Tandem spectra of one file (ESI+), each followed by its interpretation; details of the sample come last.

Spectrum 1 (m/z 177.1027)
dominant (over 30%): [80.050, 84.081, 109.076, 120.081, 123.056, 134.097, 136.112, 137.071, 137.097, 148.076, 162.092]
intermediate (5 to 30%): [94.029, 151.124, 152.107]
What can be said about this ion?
Ion formula probably C10H13N2O+. Estimated probability 0.75. Observed at 2.9 min.
Annotated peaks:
- 80.050: C5H6N+ (loss of C5H7NO)
- 84.081: C5H10N+ (loss of C5H3NO)
- 94.029: C5H4NO+ (loss of C5H9N)
- 109.076: C6H9N2+ (loss of C4H4O)
- 120.081: C8H10N+ (loss of C2H3NO)
- 123.056: C6H7N2O+ (loss of C4H6)
- 134.097: C9H12N+ (loss of HNCO)
- 137.071: C7H9N2O+ (loss of C3H4)
- 137.097: C9H13O+ (loss of CN2)
- 148.076: C9H10NO+ (loss of CH3N)

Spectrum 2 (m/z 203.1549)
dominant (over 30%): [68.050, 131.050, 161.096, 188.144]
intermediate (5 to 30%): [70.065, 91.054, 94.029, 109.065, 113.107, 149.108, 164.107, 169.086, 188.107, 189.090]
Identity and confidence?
Ion formula probably C13H19N2+. A better scan would help confirm this. Observed at 2.9 min.

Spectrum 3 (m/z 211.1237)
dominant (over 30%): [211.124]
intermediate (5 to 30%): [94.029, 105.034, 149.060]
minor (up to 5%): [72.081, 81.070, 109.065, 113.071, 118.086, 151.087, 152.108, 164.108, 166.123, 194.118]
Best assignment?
Low-mass fragments fit 118.086 C5H12NO2+, 81.070 C6H9+, 72.081 C4H10N+. Formula: undetermined. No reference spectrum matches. Observed at 3.0 min.

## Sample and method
Sample origin: Homo sapiens
Mass spectrometer: Q Exactive
Preparation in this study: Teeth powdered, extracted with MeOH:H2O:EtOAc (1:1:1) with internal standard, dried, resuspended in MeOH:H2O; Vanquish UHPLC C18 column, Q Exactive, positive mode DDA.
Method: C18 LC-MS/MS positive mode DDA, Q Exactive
Material: tooth crown (enamel and dentin)
Treatment: hydrogen peroxide bleaching
Data set: phase 3 300 human teeth samples
Keywords: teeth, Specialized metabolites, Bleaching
